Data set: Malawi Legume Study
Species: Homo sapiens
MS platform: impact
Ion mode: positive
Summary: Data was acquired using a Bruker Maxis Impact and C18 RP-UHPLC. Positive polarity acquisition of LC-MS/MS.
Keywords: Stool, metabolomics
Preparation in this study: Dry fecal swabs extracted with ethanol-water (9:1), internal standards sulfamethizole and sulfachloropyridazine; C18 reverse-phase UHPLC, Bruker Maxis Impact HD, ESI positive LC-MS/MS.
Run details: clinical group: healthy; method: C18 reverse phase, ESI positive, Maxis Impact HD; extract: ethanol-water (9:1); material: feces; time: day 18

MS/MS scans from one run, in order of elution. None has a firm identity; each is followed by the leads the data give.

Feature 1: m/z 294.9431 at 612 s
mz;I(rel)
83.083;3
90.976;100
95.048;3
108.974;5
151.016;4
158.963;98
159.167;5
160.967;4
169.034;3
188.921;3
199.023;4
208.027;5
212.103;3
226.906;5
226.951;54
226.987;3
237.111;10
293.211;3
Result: Reads as salt cluster ion (C4O4F6Na3+).

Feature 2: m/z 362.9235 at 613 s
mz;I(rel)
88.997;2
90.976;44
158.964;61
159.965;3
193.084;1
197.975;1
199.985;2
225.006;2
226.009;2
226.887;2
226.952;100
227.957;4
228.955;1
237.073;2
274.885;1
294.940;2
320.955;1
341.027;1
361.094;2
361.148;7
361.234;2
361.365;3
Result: Reads as inorganic or metal-containing ion.

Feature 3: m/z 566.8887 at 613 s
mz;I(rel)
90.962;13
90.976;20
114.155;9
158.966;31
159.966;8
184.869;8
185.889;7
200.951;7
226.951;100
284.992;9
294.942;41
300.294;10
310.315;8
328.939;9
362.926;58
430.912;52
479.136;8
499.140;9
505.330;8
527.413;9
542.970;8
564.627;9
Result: Reads as inorganic or metal-containing ion. This scan alone may not settle the call.

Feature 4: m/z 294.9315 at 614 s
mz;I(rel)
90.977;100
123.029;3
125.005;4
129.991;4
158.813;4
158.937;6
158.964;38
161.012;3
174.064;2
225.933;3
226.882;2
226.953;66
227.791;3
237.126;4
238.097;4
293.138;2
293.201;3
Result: Reads as inorganic or metal-containing ion.

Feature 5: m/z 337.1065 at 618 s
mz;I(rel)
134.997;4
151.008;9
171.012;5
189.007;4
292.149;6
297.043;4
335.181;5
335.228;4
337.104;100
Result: Best ion formula, uncertain: C18H18NaO5+. This scan alone may not settle the call.

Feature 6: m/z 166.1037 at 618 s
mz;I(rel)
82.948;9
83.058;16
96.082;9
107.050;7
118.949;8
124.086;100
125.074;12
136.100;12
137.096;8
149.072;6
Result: No annotation.

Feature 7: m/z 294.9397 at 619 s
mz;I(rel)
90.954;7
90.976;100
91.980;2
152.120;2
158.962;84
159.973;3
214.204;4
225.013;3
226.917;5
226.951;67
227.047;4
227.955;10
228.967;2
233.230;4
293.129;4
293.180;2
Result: Reads as salt cluster ion (C4O4F6Na3+).

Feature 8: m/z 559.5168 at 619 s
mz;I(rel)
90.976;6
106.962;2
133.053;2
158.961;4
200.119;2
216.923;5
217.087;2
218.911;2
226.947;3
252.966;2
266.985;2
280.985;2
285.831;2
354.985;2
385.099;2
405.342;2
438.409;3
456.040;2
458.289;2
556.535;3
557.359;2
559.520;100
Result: Best ion formula, uncertain: C34H68N2NaO2+. This ion alone may not settle the call.

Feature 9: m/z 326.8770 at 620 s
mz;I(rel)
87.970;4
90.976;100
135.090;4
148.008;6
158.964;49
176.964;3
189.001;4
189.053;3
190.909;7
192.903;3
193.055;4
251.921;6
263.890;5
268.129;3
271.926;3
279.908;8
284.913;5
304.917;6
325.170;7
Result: Reads as inorganic or metal-containing ion.

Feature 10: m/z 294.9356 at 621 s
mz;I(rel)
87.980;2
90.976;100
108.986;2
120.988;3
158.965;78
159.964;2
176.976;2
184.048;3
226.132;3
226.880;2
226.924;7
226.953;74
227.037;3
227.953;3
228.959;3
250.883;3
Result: Reads as inorganic or metal-containing ion.

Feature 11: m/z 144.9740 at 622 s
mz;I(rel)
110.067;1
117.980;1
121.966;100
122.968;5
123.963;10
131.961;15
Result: Reads as inorganic or metal-containing ion.

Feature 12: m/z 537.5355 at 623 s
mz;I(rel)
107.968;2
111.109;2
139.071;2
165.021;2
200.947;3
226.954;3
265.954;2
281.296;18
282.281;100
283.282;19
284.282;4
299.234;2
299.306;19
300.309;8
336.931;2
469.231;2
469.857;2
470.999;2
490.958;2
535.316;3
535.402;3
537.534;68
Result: Likely formula C34H68N2O2 ([M+H]+, ion C34H69N2O2+). This scan alone may not settle the call.
Fragment ions: 281.296 C18H37N2+; 282.281 C18H36NO+; 299.306 C18H39N2O+; 537.534 C34H69N2O2+ precursor
Ranked candidates for C34H68N2O2 [M+H]+: 0.17 N-[2-(hexadecanoylamino)ethyl]hexadecanamide, CCCCCCCCCCCCCCCC(=O)NCCNC(=O)CCCCCCCCCCCCCCC; 0.03 2-hexyl-N-[2-(2-hexyldecanoylamino)ethyl]decanamide, CCCCCCCCC(CCCCCC)C(=O)NCCNC(=O)C(CCCCCC)CCCCCCCC; 0.80 none of these

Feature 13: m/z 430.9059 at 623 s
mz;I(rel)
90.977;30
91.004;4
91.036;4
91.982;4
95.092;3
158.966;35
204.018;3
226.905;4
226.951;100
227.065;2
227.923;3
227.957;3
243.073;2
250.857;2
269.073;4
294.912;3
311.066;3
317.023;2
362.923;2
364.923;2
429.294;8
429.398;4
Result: Reads as inorganic or metal-containing ion.

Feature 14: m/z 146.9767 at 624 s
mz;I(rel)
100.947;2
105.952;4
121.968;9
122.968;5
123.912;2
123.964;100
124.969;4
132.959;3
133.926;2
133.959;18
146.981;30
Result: Reads as inorganic or metal-containing ion.

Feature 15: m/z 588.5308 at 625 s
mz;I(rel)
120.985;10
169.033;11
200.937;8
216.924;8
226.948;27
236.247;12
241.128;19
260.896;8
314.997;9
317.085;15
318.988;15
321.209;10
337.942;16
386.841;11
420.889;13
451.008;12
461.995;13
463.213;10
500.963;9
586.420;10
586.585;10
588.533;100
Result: Best ion formula, uncertain: C38H70NO3+. This scan alone may not settle the call.

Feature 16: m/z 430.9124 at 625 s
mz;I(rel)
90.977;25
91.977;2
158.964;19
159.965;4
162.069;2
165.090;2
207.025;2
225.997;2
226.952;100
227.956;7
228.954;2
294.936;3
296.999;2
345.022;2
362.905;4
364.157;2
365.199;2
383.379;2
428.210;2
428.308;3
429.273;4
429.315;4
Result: Reads as inorganic or metal-containing ion.

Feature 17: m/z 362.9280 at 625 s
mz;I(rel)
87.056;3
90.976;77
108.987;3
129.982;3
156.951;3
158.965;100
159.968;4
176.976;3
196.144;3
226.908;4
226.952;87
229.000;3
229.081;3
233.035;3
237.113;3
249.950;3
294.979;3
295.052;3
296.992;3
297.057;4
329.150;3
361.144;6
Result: Reads as inorganic or metal-containing ion.

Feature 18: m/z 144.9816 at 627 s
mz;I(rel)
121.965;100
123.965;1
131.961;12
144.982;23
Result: Reads as inorganic or metal-containing ion.

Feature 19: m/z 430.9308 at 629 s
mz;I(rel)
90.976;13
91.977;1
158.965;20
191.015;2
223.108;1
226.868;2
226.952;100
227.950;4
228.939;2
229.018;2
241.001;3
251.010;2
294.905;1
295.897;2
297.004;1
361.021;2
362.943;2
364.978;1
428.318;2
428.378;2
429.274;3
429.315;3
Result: Reads as inorganic or metal-containing ion.

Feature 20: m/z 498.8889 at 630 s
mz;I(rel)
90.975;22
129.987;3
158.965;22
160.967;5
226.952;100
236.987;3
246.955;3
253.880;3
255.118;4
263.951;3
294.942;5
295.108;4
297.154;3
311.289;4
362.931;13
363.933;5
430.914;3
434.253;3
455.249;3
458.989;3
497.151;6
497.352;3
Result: Reads as inorganic or metal-containing ion.

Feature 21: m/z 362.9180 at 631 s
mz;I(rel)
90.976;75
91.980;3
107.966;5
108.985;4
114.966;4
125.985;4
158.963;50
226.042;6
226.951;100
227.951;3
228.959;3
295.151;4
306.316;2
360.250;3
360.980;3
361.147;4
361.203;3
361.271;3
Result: Reads as inorganic or metal-containing ion.

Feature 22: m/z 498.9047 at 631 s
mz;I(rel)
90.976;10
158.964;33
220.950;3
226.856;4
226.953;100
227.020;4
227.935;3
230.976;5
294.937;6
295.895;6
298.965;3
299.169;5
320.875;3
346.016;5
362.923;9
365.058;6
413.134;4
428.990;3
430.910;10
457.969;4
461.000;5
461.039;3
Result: Reads as inorganic or metal-containing ion.
